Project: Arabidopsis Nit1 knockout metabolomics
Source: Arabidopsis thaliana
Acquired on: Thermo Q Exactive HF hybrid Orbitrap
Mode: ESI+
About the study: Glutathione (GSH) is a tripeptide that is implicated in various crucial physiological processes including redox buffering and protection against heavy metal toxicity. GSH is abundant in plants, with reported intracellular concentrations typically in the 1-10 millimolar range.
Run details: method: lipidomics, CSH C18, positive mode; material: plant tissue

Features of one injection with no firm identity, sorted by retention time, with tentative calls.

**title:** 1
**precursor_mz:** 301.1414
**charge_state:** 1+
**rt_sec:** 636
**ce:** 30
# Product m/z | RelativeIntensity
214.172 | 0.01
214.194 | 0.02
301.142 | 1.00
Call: Best ion formula, uncertain: C16H22NaO4+. This scan alone may not settle the call.

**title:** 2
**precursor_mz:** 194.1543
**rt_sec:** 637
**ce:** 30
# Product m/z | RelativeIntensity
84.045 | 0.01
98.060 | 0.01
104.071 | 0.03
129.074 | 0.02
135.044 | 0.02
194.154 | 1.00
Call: Best ion formula, uncertain: C12H20NO+. This spectrum alone may not be enough to confirm it.

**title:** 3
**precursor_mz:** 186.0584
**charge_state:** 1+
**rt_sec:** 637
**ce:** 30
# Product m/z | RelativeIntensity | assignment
93.057 | 0.01 | C6H7N+•
106.065 | 0.06 | C7H8N+
168.048 | 0.02 | C8H10NOS+
186.058 | 1.00 | C8H12NO2S+ precursor
Call: Best ion formula, uncertain: C8H12NO2S+. This spectrum alone may not be enough to confirm it. (p = 0.82)
